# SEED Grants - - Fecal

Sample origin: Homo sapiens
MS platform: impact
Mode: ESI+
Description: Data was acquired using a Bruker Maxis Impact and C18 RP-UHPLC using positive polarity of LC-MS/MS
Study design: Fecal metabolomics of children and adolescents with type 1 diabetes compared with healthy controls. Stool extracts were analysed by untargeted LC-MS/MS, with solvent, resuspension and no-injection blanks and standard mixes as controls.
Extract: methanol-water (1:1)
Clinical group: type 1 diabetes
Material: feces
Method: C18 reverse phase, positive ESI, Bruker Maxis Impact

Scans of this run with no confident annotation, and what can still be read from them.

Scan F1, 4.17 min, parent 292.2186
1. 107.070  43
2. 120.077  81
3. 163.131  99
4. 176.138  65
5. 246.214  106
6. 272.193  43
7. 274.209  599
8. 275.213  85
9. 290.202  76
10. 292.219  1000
Neutral losses: H2O to 274.209, CH2O2 to 246.214.

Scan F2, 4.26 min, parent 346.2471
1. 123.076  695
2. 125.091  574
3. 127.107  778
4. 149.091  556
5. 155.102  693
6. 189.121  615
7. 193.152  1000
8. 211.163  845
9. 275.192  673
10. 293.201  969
Unassigned.

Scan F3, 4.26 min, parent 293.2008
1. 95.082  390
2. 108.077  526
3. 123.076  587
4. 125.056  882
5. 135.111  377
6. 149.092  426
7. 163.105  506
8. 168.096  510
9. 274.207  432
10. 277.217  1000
Unknown.

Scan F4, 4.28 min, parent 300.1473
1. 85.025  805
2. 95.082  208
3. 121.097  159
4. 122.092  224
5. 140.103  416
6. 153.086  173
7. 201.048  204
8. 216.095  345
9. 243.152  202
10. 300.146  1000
Low-mass fragments fit 121.097 C4H13N2O2+.

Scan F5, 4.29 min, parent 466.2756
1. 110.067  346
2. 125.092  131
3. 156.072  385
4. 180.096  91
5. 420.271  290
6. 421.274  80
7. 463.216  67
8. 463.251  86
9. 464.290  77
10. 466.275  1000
Neutral losses: CH2O2 to 420.271.

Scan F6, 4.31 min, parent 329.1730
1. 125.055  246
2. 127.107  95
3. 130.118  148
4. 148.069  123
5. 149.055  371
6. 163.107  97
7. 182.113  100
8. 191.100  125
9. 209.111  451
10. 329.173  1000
Ion formula probably C18H26NaO4+. This ion alone may not settle the call. Some main peaks are unassigned, so the spectrum may be mixed.

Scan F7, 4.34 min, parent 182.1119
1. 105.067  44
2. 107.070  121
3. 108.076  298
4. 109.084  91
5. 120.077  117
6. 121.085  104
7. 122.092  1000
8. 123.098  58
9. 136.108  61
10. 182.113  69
Neutral losses: C2H4O2 to 122.092. Low-mass fragments fit 107.070 C4H11O3+.

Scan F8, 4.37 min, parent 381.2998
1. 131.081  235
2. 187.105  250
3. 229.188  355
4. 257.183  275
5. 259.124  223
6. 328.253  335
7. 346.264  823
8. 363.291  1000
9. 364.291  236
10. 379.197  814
Neutral losses: H2O to 363.291, H2O + NH3 to 346.264.

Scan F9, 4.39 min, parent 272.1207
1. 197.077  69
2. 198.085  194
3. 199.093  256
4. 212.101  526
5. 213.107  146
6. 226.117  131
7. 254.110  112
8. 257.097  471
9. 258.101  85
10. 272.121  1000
Neutral losses: H2O to 254.110, CH2O2 to 226.117, C2H4O2 to 212.101.

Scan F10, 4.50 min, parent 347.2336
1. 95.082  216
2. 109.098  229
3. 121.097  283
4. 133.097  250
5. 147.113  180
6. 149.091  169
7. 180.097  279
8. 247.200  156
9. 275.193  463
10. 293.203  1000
Neutral losses: 3 H2O to 293.203.

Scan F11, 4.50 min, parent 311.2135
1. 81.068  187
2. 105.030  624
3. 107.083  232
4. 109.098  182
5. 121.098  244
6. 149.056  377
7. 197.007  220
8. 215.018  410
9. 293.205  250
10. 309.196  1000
Neutral losses: H2O to 293.205.

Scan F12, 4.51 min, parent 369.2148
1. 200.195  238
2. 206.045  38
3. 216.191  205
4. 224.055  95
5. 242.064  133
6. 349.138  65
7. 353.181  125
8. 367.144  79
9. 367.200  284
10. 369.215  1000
Unknown.

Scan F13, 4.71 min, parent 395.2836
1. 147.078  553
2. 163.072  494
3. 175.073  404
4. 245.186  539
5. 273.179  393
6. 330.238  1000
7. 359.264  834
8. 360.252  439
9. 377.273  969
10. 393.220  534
Neutral losses: H2O to 377.273, 2 H2O to 359.264.

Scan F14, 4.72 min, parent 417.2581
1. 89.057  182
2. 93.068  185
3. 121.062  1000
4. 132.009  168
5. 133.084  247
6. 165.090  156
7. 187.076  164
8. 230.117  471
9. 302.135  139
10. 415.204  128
Ion formula probably C23H38NaO5+. This ion alone may not settle the call. Estimated probability 0.65.
Peak assignments: 121.062 C6H10NaO+; 165.090 C8H14NaO2+

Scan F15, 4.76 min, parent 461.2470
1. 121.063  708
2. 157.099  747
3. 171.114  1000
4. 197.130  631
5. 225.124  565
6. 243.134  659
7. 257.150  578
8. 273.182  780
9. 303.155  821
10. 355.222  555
Tentative formulas, best first: C25H37N2O4S+ (score 0.12, explains 100%).
